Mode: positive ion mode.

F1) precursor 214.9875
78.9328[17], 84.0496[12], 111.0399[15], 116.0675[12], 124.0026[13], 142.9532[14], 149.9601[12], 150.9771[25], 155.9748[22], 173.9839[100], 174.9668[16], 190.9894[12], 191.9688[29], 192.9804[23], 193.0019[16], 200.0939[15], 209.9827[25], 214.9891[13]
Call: Likely inorganic or metal-containing ion. This scan alone may not settle the call. (p = 0.73). Retention time: 103 s.

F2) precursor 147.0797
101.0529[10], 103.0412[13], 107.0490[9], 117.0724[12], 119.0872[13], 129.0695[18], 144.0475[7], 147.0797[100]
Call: C10H11O+; most likely C10H10O as [M+H]+. No structure assigned. Retention time: 132 s.

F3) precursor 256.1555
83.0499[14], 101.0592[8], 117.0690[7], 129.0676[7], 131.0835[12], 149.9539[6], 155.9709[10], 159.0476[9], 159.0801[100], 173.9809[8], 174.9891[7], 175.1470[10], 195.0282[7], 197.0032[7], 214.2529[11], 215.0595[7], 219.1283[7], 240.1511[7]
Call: Formula candidates: C13H22NO4+, score 0.13. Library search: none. Retention time: 136 s.

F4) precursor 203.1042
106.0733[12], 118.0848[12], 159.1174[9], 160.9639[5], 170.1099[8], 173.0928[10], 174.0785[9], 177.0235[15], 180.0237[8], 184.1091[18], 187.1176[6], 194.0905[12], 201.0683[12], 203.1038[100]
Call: Tentative composition C11H16NaO2+. This ion alone may not settle the call. Retention time: 178 s.

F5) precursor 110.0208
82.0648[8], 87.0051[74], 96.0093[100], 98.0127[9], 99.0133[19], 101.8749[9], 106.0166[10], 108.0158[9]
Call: Reads as magnesium adduct ion (MgC2H4N3O+). This scan alone may not settle the call. (p = 0.90). Retention time: 181 s.

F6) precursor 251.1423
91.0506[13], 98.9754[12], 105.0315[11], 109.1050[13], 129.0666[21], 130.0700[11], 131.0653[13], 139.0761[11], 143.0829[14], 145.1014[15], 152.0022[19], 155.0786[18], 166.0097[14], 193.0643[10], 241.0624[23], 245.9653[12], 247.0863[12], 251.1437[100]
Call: No confident formula. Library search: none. Retention time: 219 s.

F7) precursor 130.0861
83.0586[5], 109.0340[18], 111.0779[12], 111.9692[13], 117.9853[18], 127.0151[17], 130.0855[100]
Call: The ion is C6H12NO2+. Retention time: 251 s.

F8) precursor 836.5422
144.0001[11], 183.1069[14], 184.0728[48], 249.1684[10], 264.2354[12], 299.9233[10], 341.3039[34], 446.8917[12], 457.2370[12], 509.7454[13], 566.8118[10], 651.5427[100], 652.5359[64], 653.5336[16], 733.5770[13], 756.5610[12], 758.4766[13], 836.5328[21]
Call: Tentative composition C46H79NO10P+. Retention time: 389 s.

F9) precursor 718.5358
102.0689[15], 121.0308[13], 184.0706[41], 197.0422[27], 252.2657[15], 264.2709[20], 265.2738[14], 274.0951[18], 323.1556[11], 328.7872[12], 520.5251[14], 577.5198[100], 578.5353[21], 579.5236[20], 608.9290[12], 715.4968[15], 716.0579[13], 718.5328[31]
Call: Tentative composition C39H77NO8P+. Retention time: 488 s.

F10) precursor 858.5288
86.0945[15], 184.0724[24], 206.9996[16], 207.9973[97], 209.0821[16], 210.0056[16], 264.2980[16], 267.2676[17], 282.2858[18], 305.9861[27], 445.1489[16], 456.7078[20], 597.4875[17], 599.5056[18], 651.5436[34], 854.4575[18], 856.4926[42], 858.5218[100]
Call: Likely the lipid PS 40:6 (C46H78NO10P, [M+Na]+). This ion alone may not settle the call. (p = 0.86). Retention time: 527 s.
Annotated peaks: 858.5218 = precursor; 267.2676 = C18H35O+; 209.0821 = C11H13O4+; 207.9973 = C3H8NNaO6P+

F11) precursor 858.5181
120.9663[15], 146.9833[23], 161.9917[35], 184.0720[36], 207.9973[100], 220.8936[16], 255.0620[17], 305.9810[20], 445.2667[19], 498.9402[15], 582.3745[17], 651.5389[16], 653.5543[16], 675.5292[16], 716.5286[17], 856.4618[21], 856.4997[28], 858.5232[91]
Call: Tentatively the lipid PS 40:6 (C46H78NO10P, [M+Na]+). This ion alone may not settle the call. (p = 0.66). Retention time: 532 s.
Annotated peaks: 858.5232 = precursor; 207.9973 = C3H8NNaO6P+; 161.9917 = C2H6NNaO4P+; 146.9833 = C4H4O4P+

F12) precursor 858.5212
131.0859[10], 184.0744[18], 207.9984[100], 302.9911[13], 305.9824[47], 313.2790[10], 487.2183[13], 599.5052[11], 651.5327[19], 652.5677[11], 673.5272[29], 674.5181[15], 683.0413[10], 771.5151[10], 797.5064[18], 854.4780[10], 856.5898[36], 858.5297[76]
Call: Likely the lipid PS 40:6 (C46H78NO10P, [M+Na]+). This ion alone may not settle the call. (p = 0.79). Retention time: 573 s.
Annotated peaks: 858.5297 = precursor; 797.5064 = C45H75NaO8P+ (CH3NO2 lost); 487.2183 = C25H37NaO6P+; 131.0859 = C10H11+

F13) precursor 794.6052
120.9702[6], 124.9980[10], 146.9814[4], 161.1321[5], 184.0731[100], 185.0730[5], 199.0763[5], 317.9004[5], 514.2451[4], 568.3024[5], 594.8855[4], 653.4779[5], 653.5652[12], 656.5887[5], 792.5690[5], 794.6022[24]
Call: Likely the lipid PC O-38:5 (C46H84NO7P, [M+H]+). (p = 0.83). Retention time: 578 s.
Annotated peaks: 794.6022 = precursor; 199.0763 = C13H11O2+; 184.0731 = C5H15NO4P+; 161.1321 = C12H17+

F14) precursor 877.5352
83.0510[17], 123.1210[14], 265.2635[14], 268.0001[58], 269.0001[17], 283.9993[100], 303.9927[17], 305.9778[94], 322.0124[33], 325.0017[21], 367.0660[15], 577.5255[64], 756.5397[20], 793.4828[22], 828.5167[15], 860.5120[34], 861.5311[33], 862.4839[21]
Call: Tentative composition C45H82O14P+. This ion alone may not settle the call. Retention time: 623 s.

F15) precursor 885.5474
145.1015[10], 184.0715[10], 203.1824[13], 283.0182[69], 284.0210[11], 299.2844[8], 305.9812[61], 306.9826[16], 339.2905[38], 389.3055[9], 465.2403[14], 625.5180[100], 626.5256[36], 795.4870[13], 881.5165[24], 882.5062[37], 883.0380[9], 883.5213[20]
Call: Likely the lipid PI 38:5 (C47H81O13P, [M+H]+). Retention time: 714 s.

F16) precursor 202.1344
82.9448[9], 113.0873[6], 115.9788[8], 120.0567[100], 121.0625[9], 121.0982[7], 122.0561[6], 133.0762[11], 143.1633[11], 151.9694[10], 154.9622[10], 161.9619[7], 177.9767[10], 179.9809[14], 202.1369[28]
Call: Formula candidates: C12H16N3+, score 0.22. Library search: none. Retention time: 741 s.

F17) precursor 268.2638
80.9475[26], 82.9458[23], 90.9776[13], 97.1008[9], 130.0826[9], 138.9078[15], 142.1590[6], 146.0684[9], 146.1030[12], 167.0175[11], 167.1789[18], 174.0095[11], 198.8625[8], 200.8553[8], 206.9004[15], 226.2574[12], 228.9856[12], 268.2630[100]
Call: Tentative composition C17H34NO+. The call may need more than this one scan. Some main peaks are unassigned, so the spectrum may be mixed. Retention time: 835 s.

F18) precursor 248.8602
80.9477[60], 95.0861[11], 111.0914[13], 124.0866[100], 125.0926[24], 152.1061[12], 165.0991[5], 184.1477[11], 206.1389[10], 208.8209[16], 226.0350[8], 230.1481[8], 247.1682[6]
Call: No confident formula. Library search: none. Retention time: 840 s.

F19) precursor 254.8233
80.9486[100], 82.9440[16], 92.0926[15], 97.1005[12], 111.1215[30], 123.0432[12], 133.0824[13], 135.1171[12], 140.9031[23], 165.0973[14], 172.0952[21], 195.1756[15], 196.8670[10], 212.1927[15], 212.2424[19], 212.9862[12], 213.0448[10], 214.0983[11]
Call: No confident formula. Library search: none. Retention time: 866 s.

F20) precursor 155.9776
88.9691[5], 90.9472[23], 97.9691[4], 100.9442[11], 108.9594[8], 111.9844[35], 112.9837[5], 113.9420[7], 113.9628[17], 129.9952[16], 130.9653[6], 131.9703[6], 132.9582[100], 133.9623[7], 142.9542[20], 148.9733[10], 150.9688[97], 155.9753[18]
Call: Likely inorganic or metal-containing ion. (p = 0.80). Retention time: 898 s.

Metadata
MS platform: maXis
Study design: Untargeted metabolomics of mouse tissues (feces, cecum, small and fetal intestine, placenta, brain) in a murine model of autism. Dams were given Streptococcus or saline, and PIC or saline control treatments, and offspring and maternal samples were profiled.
Run type: blank
Dataset: CalTech murine model autism study
MassIVE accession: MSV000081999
